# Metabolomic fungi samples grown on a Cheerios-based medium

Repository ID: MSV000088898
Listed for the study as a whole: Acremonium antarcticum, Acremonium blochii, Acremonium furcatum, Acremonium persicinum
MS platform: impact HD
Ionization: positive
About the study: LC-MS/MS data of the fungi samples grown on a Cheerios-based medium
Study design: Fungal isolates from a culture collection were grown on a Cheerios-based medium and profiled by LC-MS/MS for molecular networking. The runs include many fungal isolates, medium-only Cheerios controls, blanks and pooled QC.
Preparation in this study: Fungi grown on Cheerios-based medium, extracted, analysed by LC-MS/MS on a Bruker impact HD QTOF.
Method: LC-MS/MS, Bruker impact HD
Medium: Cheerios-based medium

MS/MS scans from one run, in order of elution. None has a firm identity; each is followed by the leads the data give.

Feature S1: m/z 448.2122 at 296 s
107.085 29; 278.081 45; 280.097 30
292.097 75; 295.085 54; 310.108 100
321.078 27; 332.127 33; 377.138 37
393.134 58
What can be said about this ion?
The ion is C27H30NO5+.

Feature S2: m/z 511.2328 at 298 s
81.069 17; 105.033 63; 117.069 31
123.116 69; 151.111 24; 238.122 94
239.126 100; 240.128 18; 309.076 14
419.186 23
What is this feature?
Small ions: 151.111 C10H15O+, 123.116 C9H15+, 117.069 C9H9+, 81.069 C6H9+.

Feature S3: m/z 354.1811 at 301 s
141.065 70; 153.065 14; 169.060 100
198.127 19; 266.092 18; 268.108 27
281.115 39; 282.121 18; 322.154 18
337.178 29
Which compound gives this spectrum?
Probably not a sample metabolite as such: calcium adduct ion, CaC16H30N2O4+. Estimated probability 0.52.

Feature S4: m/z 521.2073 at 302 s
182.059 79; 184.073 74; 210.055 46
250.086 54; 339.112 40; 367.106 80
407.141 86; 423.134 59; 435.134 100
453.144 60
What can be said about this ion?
Losses from the precursor: C5H8 to 453.144.

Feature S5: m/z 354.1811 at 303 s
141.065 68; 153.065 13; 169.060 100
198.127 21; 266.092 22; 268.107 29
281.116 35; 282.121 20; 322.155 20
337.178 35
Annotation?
Probably not a sample metabolite as such: calcium adduct ion, CaC16H30N2O4+. Estimated probability 0.52.

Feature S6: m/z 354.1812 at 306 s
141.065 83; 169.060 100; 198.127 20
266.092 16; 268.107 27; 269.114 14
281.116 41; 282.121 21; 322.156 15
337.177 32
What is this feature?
Probably not a sample metabolite as such: calcium adduct ion, CaC16H30N2O4+. Estimated probability 0.52.

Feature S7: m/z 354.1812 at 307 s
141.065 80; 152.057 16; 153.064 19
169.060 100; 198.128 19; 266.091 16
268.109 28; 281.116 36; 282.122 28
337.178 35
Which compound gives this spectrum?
Probably not a sample metabolite as such: calcium adduct ion, CaC16H30N2O4+. Estimated probability 0.52.

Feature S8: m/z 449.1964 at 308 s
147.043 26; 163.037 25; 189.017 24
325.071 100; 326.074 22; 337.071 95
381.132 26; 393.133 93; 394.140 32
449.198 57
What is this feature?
Losses from the precursor: C4H8 to 393.133, C5H8 to 381.132.

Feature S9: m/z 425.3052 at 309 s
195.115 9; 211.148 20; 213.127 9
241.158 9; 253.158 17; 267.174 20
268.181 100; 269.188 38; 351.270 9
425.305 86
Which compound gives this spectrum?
Not annotated.

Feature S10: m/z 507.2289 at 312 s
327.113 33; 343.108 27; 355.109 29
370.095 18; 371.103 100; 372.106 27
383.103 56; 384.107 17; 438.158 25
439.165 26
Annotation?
C32H31N2O4+; most likely C32H30N2O4 as [M+H]+. No structure assigned.

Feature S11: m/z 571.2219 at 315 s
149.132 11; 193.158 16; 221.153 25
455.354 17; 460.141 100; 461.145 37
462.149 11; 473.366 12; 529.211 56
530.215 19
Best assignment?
Ion formula probably C34H32N2NaO5+. This scan alone may not settle the call. Estimated probability 0.73.
Possible structures for C34H32N2O5 [M+Na]+ (probability): 0.10 C=CC(C)(C)n1cc(C2=C(O)C(=O)C(c3c(CC=C(C)C)[nH]c4ccccc34)=C(OC(C)=O)C2=O)c2ccccc21 | 0.03 Asterriquinone SU-5500, CC(=O)OC1=C(c2c(CC=C(C)C)[nH]c3ccccc23)C(=O)C(O)=C(c2c(CC=C(C)C)[nH]c3ccccc23)C1=O | 0.03 ARQ monoacetate, C=CC(C)(C)n1cc(C2=C(O)C(=O)C(c3cn(C(C)(C)C=C)c4ccccc34)=C(OC(C)=O)C2=O)c2ccccc21 | 0.84 none of these
Annotated peaks: 529.211 C34H29N2O4+ (H3NaO lost) | 193.158 C13H21O+

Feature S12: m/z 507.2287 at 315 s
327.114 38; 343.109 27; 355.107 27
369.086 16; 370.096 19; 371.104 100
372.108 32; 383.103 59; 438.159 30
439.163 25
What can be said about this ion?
C32H31N2O4+; most likely C32H30N2O4 as [M+H]+. No structure assigned.

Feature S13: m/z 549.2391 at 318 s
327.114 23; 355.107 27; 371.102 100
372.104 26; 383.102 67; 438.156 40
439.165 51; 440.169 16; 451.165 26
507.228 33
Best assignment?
Tentative formulas, best first: C22H37N4O12+ (score 0.11, explains 92%).

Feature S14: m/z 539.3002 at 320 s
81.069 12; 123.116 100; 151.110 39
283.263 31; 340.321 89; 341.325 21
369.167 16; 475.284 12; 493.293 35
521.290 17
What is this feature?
Ion formula probably C32H43O7+. This scan alone may not settle the call. Estimated probability 0.78.
Annotated peaks: 493.293 C31H41O5+ (CH2O2 lost) | 369.167 C22H25O5+ | 151.110 C10H15O+ | 123.116 C9H15+ | 81.069 C6H9+

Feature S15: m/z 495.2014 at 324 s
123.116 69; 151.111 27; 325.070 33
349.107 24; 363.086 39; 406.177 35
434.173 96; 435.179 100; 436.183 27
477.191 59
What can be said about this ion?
Losses from the precursor: C2H4O2 to 435.179. Small ions: 151.111 C10H15O+, 123.116 C9H15+. Tentative formulas, best first: C16H35N2O15+ (score 0.11, explains 92%).

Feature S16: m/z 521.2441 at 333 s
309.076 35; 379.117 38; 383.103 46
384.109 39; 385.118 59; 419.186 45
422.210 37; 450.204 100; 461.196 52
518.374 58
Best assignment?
No annotation.

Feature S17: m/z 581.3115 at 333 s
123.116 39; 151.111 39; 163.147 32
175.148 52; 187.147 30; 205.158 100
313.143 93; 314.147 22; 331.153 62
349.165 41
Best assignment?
Small ions: 163.147 C12H19+, 151.111 C10H15O+, 123.116 C9H15+.

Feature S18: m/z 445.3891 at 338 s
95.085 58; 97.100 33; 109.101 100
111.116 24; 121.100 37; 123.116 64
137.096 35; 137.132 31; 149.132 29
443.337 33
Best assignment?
C26H53O5+; most likely C26H52O5 as [M+H]+. No structure assigned. Estimated probability 0.79.
Annotated peaks: 149.132 C11H17+ | 137.132 C10H17+ | 137.096 C9H13O+ | 123.116 C9H15+ | 121.100 C9H13+ | 111.116 C8H15+ | 109.101 C8H13+ | 97.100 C7H13+ | 95.085 C7H11+

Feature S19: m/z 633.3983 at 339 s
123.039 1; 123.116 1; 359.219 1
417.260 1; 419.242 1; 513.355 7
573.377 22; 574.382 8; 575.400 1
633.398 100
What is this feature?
Losses from the precursor: C2H4O2 to 573.377. Small ions: 123.116 C9H15+.

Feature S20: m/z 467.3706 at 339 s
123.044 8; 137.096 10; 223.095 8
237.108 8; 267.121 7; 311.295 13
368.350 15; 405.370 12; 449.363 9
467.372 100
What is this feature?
Small ions: 137.096 C9H13O+, 123.044 C7H7O2+.

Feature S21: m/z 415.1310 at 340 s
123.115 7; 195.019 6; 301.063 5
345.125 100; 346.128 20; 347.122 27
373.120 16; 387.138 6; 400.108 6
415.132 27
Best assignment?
Ion formula probably C23H24ClO5+. This scan alone may not settle the call.

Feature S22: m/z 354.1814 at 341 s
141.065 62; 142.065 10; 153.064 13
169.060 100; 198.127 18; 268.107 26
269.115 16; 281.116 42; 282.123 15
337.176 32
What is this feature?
Probably not a sample metabolite as such: calcium adduct ion, CaC16H30N2O4+. Estimated probability 0.52.

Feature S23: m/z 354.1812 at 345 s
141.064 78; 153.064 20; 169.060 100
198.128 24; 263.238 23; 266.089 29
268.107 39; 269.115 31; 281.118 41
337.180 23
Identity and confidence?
Probably not a sample metabolite as such: calcium adduct ion, CaC16H30N2O4+. Estimated probability 0.52.

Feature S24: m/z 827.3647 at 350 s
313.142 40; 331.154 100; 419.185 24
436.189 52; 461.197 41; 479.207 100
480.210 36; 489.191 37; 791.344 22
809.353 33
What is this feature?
Ion formula probably C38H60NaO18+. Estimated probability 0.55.
Annotated peaks: 809.353 C38H58NaO17+ (H2O lost) | 419.185 C17H32NaO10+ | 313.142 C19H21O4+

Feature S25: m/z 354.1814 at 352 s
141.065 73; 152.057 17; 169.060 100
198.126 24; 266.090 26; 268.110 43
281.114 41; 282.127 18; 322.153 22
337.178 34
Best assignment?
Probably not a sample metabolite as such: calcium adduct ion, CaC16H30N2O4+. Estimated probability 0.52.

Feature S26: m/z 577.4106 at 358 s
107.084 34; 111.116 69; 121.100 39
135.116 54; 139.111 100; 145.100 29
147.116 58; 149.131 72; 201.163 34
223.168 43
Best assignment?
Ion formula probably C34H57O7+. Estimated probability 0.53.
Annotated peaks: 223.168 C14H23O2+ | 201.163 C15H21+ | 149.131 C11H17+ | 147.116 C11H15+ | 145.100 C11H13+ | 139.111 C9H15O+ | 135.116 C10H15+ | 121.100 C9H13+ | 111.116 C8H15+ | 107.084 C8H11+

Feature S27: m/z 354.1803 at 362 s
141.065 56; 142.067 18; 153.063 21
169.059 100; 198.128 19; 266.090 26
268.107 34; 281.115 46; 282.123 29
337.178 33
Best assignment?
Probably not a sample metabolite as such: calcium adduct ion, CaC16H30N2O4+. Estimated probability 0.52.

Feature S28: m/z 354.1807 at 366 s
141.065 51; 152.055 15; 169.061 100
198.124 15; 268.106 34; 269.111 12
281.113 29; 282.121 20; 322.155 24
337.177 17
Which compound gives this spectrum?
Probably not a sample metabolite as such: calcium adduct ion, CaC16H30N2O4+. Estimated probability 0.52.

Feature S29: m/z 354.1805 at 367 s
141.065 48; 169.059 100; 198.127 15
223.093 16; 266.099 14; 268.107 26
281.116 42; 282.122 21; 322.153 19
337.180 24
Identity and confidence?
Probably not a sample metabolite as such: calcium adduct ion, CaC16H30N2O4+. Estimated probability 0.52.

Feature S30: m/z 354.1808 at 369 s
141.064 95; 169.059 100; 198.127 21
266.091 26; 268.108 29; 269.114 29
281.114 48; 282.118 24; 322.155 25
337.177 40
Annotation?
Probably not a sample metabolite as such: calcium adduct ion, CaC16H30N2O4+. Estimated probability 0.52.

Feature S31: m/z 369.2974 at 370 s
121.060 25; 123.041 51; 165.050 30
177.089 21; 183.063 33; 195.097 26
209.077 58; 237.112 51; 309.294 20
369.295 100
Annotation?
Ion formula probably C22H41O4+. This scan alone may not settle the call.

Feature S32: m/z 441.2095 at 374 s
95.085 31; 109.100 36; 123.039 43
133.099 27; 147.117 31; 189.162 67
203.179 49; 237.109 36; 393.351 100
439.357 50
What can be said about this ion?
C20H34NaO9+; most likely C20H34O9 as [M+Na]+. No structure assigned. This scan alone may not settle the call. Estimated probability 0.79.
Annotated peaks: 203.179 C15H23+ | 189.162 C14H21+ | 133.099 C10H13+ | 109.100 C8H13+ | 95.085 C7H11+

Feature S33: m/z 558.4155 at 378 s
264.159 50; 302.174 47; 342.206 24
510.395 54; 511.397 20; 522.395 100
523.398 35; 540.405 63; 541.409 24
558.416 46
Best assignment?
Ion formula probably C34H56NO5+.

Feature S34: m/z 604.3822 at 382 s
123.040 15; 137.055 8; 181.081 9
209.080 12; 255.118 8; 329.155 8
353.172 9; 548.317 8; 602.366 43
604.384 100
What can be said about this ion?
Losses from the precursor: C4H8 to 548.317.
